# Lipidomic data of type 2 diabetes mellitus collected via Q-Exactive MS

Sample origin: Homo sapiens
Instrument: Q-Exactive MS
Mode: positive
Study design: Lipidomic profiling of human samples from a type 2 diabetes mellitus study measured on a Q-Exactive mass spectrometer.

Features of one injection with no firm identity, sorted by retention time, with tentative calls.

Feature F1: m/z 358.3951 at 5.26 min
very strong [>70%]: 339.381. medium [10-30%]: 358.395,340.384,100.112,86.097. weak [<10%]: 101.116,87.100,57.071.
Low-mass fragments fit 100.112 C6H14N+, 86.097 C5H12N+. Often a marker: 86.097 (leucine or isoleucine immonium); isomers are possible. No formula scored well. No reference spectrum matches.

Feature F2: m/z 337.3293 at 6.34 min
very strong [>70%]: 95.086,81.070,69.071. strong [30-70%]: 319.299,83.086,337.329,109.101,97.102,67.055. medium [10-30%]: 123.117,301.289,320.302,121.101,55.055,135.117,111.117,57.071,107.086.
Ion formula probably C22H42NO+. What was isolated is the M+1 isotope of that ion.

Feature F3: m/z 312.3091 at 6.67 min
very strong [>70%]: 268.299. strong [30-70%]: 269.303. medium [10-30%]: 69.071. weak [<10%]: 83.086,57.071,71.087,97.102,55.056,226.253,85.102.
Ion formula probably C19H39N2O+. What was isolated is the M+1 isotope of that ion.

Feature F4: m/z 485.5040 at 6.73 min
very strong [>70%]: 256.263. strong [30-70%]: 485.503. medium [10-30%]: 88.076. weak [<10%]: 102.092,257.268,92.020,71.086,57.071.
Low-mass fragments fit 102.092 C5H12NO+, 88.076 C4H10NO+. No formula scored well. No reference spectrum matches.

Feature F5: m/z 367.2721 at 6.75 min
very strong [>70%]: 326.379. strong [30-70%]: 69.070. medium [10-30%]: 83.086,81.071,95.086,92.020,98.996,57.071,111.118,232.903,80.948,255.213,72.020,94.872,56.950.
Low-mass fragments fit 111.118 C8H15+, 95.086 C7H11+, 83.086 C6H11+, 81.071 C6H9+, 69.070 C5H9+. No formula scored well. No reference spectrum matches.

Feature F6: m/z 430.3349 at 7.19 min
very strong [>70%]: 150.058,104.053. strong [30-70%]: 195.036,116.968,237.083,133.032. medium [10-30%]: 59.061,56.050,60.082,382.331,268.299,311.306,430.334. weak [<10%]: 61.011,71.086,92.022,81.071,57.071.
Ion C24H48NO3S+, likely [M+H]+ of C24H47NO3S; structure open.

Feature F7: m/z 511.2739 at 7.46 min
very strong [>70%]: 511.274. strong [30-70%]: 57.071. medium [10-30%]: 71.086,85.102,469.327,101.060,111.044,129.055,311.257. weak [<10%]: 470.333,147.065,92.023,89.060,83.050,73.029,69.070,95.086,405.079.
Ion formula C29H45KO3P+; adduct and structure open. This ion alone may not settle the call.

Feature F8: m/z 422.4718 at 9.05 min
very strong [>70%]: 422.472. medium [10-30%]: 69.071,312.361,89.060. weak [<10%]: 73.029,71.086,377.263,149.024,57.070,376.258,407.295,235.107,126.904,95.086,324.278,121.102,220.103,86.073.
Low-mass fragments fit 121.102 C9H13+, 95.086 C7H11+, 89.060 C4H9O2+, 73.029 C3H5O2+, 71.086 C5H11+, 57.070 C4H9+. Often a marker: 89.060 (polyethylene glycol unit); isomers are possible. No formula scored well. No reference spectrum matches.

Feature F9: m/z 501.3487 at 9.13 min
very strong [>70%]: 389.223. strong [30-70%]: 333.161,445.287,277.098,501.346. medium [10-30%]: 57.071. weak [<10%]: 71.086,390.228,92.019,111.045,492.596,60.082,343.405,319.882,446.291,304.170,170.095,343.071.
Ion C31H50O3P+, likely [M+H]+ of C31H49O3P; structure open.

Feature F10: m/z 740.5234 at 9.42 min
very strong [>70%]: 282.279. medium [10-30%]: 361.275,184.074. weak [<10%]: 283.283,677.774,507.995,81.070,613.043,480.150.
Ion formula C41H75NO8P+; adduct and structure open.

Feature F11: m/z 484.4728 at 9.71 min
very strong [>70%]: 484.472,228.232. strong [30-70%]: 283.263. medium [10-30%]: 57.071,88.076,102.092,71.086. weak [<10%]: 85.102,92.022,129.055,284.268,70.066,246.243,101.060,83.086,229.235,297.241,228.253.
Ion formula probably C30H62NO3+.
Fragment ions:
  484.472 = precursor
  283.263 = C18H35O2+
  246.243 = C14H32NO2+
  228.232 = C14H30NO+
  129.055 = C6H9O3+
  101.060 = C5H9O2+
  85.102 = C6H13+
  83.086 = C6H11+
  71.086 = C5H11+
  57.071 = C4H9+

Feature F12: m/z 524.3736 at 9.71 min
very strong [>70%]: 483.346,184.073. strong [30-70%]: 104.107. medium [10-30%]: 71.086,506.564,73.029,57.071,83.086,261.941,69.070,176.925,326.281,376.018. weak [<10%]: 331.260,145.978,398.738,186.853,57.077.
Low-mass fragments fit 104.107 C5H14NO+, 83.086 C6H11+, 73.029 C3H5O2+, 71.086 C5H11+, 69.070 C5H9+. Often a marker: 104.107 (choline); isomers are possible. No formula scored well. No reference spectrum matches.

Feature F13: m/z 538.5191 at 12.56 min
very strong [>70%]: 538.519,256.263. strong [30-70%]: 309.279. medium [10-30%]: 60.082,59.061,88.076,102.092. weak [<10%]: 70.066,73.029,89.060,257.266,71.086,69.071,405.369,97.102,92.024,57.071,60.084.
Ion formula probably C34H68NO3+.

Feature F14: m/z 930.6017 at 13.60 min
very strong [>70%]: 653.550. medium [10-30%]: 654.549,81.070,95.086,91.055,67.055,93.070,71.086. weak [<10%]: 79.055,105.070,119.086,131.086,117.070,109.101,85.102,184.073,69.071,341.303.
Low-mass fragments fit 131.086 C10H11+, 119.086 C9H11+, 117.070 C9H9+, 109.101 C8H13+, 105.070 C8H9+, 95.086 C7H11+, 93.070 C7H9+, 91.055 C7H7+, 85.102 C6H13+, 81.070 C6H9+, 79.055 C6H7+, 71.086 C5H11+, 67.055 C5H7+. No formula scored well. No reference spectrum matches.

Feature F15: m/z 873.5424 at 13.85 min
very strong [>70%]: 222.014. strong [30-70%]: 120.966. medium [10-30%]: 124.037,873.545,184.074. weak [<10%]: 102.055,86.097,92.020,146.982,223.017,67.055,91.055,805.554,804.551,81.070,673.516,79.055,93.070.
Low-mass fragments fit 102.055 C4H8NO2+, 86.097 C5H12N+. No formula scored well. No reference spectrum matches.
